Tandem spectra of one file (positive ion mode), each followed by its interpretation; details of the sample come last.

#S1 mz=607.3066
86.0966 106 C5H12N+
116.0707 102 C5H10NO2+
136.0760 218 C8H10NO+
169.1341 172 C9H17N2O+
170.1373 140 C5H17N5Na+
197.1290 113 C10H17N2O2+
198.1320 102 C6H17N5NaO+
227.1033 140
228.1063 124 C6H15N5NaO3+
229.1093 106 C12H13N4O+
233.1295 130
234.1323 178 C9H17N5NaO+
262.1274 129
319.1748 177
327.1750 98
328.1776 123
347.1695 244
365.1802 386
432.2591 522
478.2642 383 C21H37N5NaO6+
492.2430 210
607.3063 999 C26H44N6NaO9+ (precursor)
Annotation?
C26H44N6NaO9+; most likely C26H44N6O9 as [M+Na]+. No structure assigned. A better scan would help confirm this. Estimated probability 0.89. RT = 191 s

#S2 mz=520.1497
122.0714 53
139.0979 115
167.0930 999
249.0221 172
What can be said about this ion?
Low-mass fragments fit 139.0979 C6H11N4+, 122.0714 C6H8N3+. RT = 196 s

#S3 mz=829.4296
155.0810 206 C7H11N2O2+
169.1331 133 C9H17N2O+
197.1279 118 C10H17N2O2+
217.0818 64 C8H13N2O5+
229.1182 55 C10H17N2O4+
254.1497 90 C12H20N3O3+
256.1286 118 C11H18N3O4+
284.1241 999
300.1553 79
355.1975 155
369.2129 283
383.1929 479
397.2086 549
468.2809 350
478.2657 50
496.2761 539
567.3500 98
595.3448 204
625.3187 75
724.3860 149 C33H54N7O11+
730.3601 83 C31H52N7O13+ loss of C5H9NO
829.4276 783 C36H61N8O14+ (precursor)
Which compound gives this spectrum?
Tentative composition C36H61N8O14+. Estimated probability 0.64. RT = 196 s

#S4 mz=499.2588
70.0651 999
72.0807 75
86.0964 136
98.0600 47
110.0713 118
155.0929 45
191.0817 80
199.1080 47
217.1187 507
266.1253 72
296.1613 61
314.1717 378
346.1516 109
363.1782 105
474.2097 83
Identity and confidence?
Low-mass fragments fit 110.0713 C5H8N3+, 86.0964 C5H12N+, 72.0807 C4H10N+, 70.0651 C4H8N+. Often a marker: 70.0651 (proline immonium); isomers are possible. RT = 196 s

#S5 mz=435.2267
70.0650 999 C4H8N+
72.0806 210 C4H10N+
74.0598 79 C3H8NO+
84.0443 100 C4H6NO+
84.0806 102 C5H10N+
86.0963 310 C5H12N+
110.0712 104 C5H8N3+
120.0808 256 C8H10N+
122.0713 73 C6H8N3+
124.0393 240 C6H6NO2+
129.1023 91 C6H13N2O+
136.0758 109 C8H10NO+
169.1336 238 C9H17N2O+
171.1131 146 C8H15N2O2+
187.1081 461 C8H15N2O3+
188.0381 103 C7H10NO3S+
197.0921 88 C9H13N2O3+
205.0647 106
221.1290 110 C12H17N2O2+
233.1324 416
261.1277 81 C11H21N2O3S+
298.1777 85
Identity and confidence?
Tentative composition C18H35N4O6S+. Another ion of the same compound would help confirm this. Estimated probability 0.71. RT = 194 s

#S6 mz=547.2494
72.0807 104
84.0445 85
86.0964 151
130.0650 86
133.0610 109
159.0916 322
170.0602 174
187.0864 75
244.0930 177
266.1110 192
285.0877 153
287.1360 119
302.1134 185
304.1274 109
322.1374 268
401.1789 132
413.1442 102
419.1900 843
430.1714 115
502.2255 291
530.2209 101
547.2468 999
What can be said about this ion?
Candidate ion formulas, none certain: C20H35N8O10+ (score 0.88, explains 100%); C28H39N2O7S+ (score 0.10, explains 100%). Top candidate: [M+H]+ of C20H34N8O10. Under C20H35N8O10+: fragments: 530.2209 C20H32N7O10+, 502.2255 C19H32N7O9+, 187.0864 C11H11N2O+, 170.0602 C11H8NO+, 159.0916 C10H11N2+, 133.0610 C4H9N2O3+, 130.0650 C9H8N+, 86.0964 C5H12N+, 84.0445 C4H6NO+, 72.0807 C4H10N+. Precursor loses NH3 to 530.2209, CH3NO to 502.2255. RT = 192 s

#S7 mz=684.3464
84.0444 54 C4H6NO+
86.0964 88 C5H12N+
110.0712 344 C5H8N3+
129.1021 61 C6H13N2O+
155.0929 143 C6H11N4O+
181.0972 78 C9H13N2O2+
191.0815 243 C10H11N2O2+
209.0923 58 C10H13N2O3+
266.1249 293 C11H16N5O3+
302.1616 71 C15H20N5O2+
314.1710 46
318.1564 83
339.2038 50
346.1508 529
363.1773 659
446.2145 242 C20H28N7O5+
456.1999 50
474.2088 999 C21H28N7O6+
476.2621 52
571.2614 157 C26H35N8O7+
656.3486 117 C31H46N9O7+ loss of CO
684.3459 283 C32H46N9O8+ (precursor)
Best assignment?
Tentative composition C32H46N9O8+. Estimated probability 0.64. RT = 195 s

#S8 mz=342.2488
70.0651 138
87.0440 42 C4H7O2+
89.0597 999 C4H9O2+
120.0809 57
133.0861 439
177.1128 42 C8H17O4+
195.1231 96 C8H19O5+
297.1923 65
What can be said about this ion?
C15H36NO7+; most likely C15H32O7 as [M+NH4]+. No structure assigned. A better scan would help confirm this. Estimated probability 0.73. RT = 193 s.
Candidates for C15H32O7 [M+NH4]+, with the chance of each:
CC(C)OCCOCCOCCOCCOCCOCCO: 10%
CCCOCCOCCOCCOCCOCCOCCO: 3%
not listed: 87%

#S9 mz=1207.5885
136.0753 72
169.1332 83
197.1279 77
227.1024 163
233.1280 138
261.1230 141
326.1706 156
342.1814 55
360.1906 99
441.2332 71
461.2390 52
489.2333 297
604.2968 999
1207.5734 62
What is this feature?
Ion formula C58H83N10O18+; adduct and structure open. Some main peaks are unassigned, so the spectrum may be mixed. RT = 195 s

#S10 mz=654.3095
84.0445 59 C4H6NO+
84.0807 49 C5H10N+
86.0964 190 C5H12N+
115.0866 286 C5H11N2O+
129.1022 49 C6H13N2O+
182.0447 52 C8H8NO4+
183.1495 256 C10H19N2O+
198.1237 100 C9H16N3O2+
211.1446 72 C11H19N2O2+
226.1190 791 C10H16N3O3+
229.1555 58 C11H21N2O3+
244.1300 54
258.1086 164
259.0928 123
263.0695 77 C17H11O3+
276.1196 84
314.1709 68
355.1616 65
356.1453 330
373.1721 999
392.2183 86 C20H30N3O5+
396.2245 70
What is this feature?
C28H44N7O11+; most likely C28H43N7O11 as [M+H]+. No structure assigned. Class: Polypeptides. Estimated probability 0.83. RT = 196 s

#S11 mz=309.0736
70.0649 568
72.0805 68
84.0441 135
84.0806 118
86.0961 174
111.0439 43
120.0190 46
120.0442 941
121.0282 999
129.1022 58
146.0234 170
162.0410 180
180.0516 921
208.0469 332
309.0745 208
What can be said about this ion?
Candidate ion formulas, none certain: C14H17N2O2S2+ (score 0.34, explains 93%). Low-mass fragments fit 162.0410 C6H4N5O+, 129.1022 C6H13N2O+, 86.0961 C5H12N+, 84.0806 C5H10N+, 84.0441 C4H6NO+, 72.0805 C4H10N+, 70.0649 C4H8N+. Often a marker: 86.0961 (leucine or isoleucine immonium), 70.0649 (proline immonium); isomers are possible. RT = 192 s

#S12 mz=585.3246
84.0444 341 C4H6NO+
86.0964 65 C5H12N+
101.0710 370 C4H9N2O+
115.0866 179 C5H11N2O+
148.0605 212 C5H10NO4+
169.1338 226 C9H17N2O+
197.1288 260 C10H17N2O2+
198.1240 172 C9H16N3O2+
214.1554 94 C10H20N3O2+
226.1192 999 C10H16N3O3+
242.1505 61 C11H20N3O3+
307.1773 99 C15H23N4O3+
325.1878 234 C15H25N4O4+
339.2035 275 C16H27N4O4+
371.1934 143 C16H27N4O6+
389.2042 63 C16H29N4O7+
410.2773 67 C20H36N5O4+
438.2722 171 C21H36N5O5+
469.2300 65 C21H33N4O8+
472.2408 75 C20H34N5O8+
486.2564 318 C21H36N5O8+ loss of C5H9NO
585.3250 365 C26H45N6O9+ (precursor)
Annotation?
[M+H]+ of C26H44N6O9; a weak lead is CC(C)CC(NC(=O)C(CCC(N)=O)NC(=O)C1CCCN1C(=O)C(N)C(C)C)C(=O)NC(CCC(=O)O)C(=O)O or something close to it. Class: Polypeptides. Estimated probability 0.52. RT = 190 s.
Candidates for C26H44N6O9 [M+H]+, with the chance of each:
CC(C)CC(NC(=O)C(CCC(N)=O)NC(=O)C1CCCN1C(=O)C(N)C(C)C)C(=O)NC(CCC(=O)O)C(=O)O: 22%
CCC(C)C(NC(=O)C(CCC(N)=O)NC(=O)C1CCCN1C(=O)C(N)C(C)C)C(=O)NC(CCC(=O)O)C(=O)O (in silico): 4%
not listed: 74%

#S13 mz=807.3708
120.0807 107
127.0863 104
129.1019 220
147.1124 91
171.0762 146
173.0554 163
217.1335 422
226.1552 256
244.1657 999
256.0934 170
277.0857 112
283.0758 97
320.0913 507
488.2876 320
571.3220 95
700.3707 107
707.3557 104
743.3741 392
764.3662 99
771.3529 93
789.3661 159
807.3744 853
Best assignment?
Tentative composition C35H52N9O13+. What was isolated is the M+1 isotope of that ion. Estimated probability 0.55. RT = 195 s

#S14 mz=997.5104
110.0709 126 C5H8N3+
155.0923 81 C6H11N4O+
191.0812 143 C10H11N2O2+
217.1182 106 C9H17N2O4+
266.1247 203
302.1614 45
314.1711 322
318.1563 46
346.1508 378
363.1772 453
446.2148 234
474.2092 999
476.2611 50
524.3071 59
543.2676 42
571.2626 185
639.3242 61
656.3508 251
684.3455 875
997.5075 930 C46H69N12O13+ (precursor)
Identity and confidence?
C46H69N12O13+; most likely C46H68N12O13 as [M+H]+. No structure assigned. Estimated probability 0.72. RT = 195 s.
Candidates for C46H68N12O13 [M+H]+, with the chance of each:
CC(C)CC(NC(=O)C1CCCN1C(=O)C(CCC(N)=O)NC(=O)C(Cc1cnc[nH]1)NC(=O)C1CCCN1C(=O)C1CCC(=O)N1)C(=O)N1CCCC1C(=O)N1CCCC1C(=O)NC(C(=O)O)C(C)O (in silico): 8%
CCC(C)C(NC(=O)C1CCCN1C(=O)C(CCC(N)=O)NC(=O)C(Cc1cnc[nH]1)NC(=O)C1CCCN1C(=O)C1CCC(=O)N1)C(=O)N1CCCC1C(=O)N1CCCC1C(=O)NC(C(=O)O)C(C)O (in silico): 3%
not listed: 89%

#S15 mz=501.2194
70.0652 281 C4H8N+
72.0808 103 C4H10N+
84.0445 999 C4H6NO+
84.0809 170 C5H10N+
86.0965 367 C5H12N+
102.0550 840 C4H8NO2+
110.0714 210 C5H8N3+
122.0714 245 C6H8N3+
123.0793 212 C6H9N3+•
124.0871 303 C6H10N3+
129.0660 71 C5H9N2O2+
129.1024 112 C6H13N2O+
130.0501 427 C5H8NO3+
148.0606 565 C5H10NO4+
197.1289 892 C10H17N2O2+
213.0872 66 C9H13N2O4+
225.1240 217 C11H17N2O3+
241.0824 543 C10H13N2O5+
259.0930 675 C10H15N2O6+
277.1048 65
354.1669 91 C16H24N3O6+
469.1649 68
Which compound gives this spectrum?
C21H33N4O10+; most likely C21H32N4O10 as [M+H]+. No structure assigned. Estimated probability 0.86. RT = 190 s.
Candidates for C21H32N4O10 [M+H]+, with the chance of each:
CC(C)CC(NC(=O)C1CCC(=O)N1)C(=O)NC(CCC(=O)O)C(=O)NC(CCC(=O)O)C(=O)O (in silico): 13%
CCC(C)C(NC(=O)C1CCC(=O)N1)C(=O)NC(CCC(=O)O)C(=O)NC(CCC(=O)O)C(=O)O (in silico): 5%
not listed: 82%

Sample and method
Organism or sample type: Escherichia coli
Instrument: Orbitrap ID-X
Preparation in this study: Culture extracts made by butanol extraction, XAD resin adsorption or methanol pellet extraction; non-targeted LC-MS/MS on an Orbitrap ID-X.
Run details: method: Orbitrap ID-X LC-MS/MS; extract: XAD resin
Project: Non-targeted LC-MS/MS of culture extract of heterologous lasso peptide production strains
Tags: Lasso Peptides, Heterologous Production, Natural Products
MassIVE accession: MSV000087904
